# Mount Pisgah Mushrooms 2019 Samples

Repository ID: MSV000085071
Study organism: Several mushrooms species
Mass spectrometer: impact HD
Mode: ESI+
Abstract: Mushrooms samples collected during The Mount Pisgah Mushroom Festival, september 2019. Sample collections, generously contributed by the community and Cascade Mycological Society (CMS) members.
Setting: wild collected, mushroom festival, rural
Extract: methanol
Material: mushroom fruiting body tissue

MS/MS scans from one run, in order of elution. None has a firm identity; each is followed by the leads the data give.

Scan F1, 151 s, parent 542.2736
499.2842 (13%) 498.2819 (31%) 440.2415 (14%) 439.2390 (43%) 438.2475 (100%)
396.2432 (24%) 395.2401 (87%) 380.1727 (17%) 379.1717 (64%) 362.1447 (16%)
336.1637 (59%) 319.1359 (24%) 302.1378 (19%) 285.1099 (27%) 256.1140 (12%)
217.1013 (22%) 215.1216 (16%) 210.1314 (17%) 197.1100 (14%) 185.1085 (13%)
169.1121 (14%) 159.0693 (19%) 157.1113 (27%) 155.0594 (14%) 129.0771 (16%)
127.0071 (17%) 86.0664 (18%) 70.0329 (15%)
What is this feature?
Mass differences fit CO2 to 498.2819.

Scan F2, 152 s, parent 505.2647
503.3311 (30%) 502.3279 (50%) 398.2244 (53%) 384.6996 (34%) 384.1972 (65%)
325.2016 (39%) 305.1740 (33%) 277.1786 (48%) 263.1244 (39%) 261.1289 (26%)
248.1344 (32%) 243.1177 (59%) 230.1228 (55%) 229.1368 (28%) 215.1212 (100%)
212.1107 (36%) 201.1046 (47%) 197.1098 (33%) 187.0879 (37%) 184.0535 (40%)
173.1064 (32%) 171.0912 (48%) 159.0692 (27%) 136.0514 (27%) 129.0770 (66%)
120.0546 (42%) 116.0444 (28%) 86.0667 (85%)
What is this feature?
Mass differences fit C6H12O6 to 325.2016. Small ions: 173.1064 C11H13N2+, 171.0912 C11H11N2+.

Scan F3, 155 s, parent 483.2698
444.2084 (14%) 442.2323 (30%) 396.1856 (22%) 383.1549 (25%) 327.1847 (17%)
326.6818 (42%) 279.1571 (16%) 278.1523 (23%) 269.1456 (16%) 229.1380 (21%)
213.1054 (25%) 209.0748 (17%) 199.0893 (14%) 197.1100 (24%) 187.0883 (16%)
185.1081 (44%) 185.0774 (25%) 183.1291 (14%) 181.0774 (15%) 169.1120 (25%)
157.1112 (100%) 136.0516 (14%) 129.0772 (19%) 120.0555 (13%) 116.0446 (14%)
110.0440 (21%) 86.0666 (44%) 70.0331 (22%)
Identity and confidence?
Small ions: 120.0555 C6H6N3+.

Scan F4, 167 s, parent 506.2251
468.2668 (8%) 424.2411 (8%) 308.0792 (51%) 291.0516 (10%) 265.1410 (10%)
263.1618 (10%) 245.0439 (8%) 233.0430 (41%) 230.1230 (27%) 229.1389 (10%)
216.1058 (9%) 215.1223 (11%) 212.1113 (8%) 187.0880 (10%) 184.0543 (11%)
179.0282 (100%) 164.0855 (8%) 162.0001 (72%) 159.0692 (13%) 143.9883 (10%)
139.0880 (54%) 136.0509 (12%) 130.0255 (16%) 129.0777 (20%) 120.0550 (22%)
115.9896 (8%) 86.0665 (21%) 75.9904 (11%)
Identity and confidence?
Small ions: 120.0550 C6H6N3+.

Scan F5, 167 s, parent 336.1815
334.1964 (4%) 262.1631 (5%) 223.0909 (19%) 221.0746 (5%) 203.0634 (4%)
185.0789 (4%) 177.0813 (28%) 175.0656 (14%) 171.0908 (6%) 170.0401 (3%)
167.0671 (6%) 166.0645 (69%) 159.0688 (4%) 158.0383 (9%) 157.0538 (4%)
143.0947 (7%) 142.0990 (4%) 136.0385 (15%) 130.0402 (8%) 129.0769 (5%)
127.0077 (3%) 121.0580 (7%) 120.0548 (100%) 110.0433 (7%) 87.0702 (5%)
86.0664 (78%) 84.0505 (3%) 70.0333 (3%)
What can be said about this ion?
Small ions: 171.0908 C11H11N2+, 120.0548 C6H6N3+.

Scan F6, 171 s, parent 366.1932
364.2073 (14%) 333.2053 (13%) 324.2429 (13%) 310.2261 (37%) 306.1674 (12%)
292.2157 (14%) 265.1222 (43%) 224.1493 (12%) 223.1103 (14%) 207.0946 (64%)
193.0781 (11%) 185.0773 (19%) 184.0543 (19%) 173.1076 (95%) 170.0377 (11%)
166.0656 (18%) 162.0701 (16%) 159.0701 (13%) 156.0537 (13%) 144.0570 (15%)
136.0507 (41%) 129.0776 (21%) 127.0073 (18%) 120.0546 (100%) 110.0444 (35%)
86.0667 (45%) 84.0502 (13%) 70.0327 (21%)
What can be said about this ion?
Small ions: 173.1076 C11H13N2+.

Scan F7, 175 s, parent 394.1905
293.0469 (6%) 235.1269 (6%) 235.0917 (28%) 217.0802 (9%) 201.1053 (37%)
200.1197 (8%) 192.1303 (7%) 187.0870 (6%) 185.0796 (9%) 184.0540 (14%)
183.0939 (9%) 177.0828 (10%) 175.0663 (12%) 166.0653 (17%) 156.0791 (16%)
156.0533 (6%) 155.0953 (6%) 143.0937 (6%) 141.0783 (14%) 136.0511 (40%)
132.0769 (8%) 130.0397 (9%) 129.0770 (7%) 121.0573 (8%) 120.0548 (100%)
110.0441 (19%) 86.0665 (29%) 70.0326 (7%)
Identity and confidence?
Small ions: 130.0397 C7H4N3+, 120.0548 C6H6N3+.

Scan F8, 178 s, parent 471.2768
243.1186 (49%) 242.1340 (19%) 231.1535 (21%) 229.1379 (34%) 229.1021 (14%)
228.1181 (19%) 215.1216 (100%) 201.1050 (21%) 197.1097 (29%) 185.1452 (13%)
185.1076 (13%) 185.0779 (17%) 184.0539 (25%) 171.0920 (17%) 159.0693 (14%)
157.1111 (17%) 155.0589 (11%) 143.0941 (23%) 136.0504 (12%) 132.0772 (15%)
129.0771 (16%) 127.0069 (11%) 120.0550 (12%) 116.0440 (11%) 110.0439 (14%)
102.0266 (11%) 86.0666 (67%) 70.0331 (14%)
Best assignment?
Small ions: 171.0920 C11H11N2+, 120.0550 C6H6N3+.

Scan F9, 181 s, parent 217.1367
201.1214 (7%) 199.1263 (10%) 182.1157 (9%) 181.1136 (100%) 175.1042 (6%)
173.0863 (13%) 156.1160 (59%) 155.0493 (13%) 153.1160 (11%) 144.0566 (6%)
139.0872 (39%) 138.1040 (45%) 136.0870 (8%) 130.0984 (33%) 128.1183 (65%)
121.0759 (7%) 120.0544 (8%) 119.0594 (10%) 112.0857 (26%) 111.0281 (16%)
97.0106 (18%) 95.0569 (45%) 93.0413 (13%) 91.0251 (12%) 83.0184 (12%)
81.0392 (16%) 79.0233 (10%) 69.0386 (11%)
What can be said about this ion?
Not annotated.

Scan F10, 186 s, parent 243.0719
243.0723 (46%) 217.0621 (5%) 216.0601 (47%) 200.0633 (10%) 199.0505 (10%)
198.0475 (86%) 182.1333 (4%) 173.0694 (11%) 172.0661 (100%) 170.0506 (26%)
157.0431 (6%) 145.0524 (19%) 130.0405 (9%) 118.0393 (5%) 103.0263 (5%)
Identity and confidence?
Mass differences fit HCN to 216.0601.

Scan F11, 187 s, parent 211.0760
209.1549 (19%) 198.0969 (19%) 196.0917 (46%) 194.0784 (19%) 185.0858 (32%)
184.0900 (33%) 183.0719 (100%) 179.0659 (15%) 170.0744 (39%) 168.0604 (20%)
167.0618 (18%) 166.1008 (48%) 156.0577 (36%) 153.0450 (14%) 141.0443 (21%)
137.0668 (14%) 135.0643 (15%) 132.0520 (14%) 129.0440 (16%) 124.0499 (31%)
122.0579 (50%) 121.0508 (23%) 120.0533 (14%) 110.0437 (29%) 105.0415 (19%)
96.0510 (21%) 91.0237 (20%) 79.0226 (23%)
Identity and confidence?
Unknown.

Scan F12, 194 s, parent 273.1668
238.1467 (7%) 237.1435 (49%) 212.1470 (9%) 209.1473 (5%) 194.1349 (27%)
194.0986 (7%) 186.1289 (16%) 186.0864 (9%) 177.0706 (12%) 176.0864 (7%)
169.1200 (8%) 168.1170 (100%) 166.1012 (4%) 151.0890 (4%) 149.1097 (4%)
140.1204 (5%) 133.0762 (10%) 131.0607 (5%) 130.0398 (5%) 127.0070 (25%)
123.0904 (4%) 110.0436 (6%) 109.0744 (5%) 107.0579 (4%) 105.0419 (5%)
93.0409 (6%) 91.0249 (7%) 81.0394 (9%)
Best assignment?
Small ions: 133.0762 C8H9N2+.

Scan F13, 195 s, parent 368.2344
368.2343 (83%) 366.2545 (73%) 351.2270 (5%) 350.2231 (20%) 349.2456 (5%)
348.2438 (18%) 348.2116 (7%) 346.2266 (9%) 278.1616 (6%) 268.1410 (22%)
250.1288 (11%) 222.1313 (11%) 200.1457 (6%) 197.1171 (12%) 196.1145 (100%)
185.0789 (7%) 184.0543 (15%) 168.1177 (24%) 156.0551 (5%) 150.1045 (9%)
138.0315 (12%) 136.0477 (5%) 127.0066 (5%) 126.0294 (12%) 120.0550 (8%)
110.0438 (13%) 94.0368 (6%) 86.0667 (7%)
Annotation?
Mass differences fit H2O to 350.2231. Small ions: 156.0551 C9H6N3+, 120.0550 C6H6N3+.

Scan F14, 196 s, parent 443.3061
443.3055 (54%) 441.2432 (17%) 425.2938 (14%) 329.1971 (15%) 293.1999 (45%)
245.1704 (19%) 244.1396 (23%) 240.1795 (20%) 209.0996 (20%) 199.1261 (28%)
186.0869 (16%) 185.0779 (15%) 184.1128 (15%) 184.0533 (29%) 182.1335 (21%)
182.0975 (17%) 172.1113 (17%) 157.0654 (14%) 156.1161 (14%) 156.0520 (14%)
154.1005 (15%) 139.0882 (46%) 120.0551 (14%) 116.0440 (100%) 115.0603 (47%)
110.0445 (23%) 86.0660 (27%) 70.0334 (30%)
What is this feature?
Mass differences fit H2O to 425.2938. Small ions: 172.1113 C12H14N+, 120.0551 C6H6N3+.

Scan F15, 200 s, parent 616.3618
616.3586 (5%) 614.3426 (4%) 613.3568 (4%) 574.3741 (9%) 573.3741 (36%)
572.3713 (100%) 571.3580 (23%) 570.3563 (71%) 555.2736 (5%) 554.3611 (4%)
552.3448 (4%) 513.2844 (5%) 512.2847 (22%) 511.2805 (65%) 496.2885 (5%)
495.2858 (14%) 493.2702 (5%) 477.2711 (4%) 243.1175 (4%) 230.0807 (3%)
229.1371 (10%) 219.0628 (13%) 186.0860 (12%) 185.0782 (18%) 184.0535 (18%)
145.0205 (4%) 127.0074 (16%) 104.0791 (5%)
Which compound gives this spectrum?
Mass differences fit CO2 to 572.3713, CH2O2 to 570.3563.

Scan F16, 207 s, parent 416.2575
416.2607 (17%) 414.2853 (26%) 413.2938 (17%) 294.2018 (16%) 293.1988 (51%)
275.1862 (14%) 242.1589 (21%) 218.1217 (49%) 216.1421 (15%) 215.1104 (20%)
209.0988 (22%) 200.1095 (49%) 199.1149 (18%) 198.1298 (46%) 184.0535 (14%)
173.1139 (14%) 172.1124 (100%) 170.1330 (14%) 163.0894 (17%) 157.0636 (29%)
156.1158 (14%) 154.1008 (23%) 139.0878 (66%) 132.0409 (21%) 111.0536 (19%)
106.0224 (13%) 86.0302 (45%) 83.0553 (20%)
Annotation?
Small ions: 172.1124 C12H14N+.

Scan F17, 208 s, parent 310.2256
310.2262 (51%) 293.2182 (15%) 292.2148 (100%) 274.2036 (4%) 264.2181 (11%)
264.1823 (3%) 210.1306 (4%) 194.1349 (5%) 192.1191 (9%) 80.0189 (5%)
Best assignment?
Mass differences fit H2O to 292.2148.

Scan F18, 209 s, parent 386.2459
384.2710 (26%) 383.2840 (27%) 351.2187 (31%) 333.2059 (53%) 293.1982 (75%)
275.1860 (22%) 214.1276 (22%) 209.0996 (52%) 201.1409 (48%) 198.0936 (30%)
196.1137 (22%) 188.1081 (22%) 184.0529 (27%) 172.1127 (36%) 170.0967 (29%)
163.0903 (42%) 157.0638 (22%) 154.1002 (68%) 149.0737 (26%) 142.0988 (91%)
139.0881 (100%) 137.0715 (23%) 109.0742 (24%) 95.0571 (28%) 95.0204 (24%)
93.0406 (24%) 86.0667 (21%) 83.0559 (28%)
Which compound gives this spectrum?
Tentative formulas, best first: C20H37NO4P+ (score 0.10, explains 46%). Small ions: 172.1127 C12H14N+, 170.0967 C12H12N+.

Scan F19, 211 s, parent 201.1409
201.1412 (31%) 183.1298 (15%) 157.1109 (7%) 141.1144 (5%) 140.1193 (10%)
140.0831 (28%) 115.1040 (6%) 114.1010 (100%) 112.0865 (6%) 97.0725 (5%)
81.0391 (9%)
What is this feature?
Mass differences fit H2O to 183.1298.
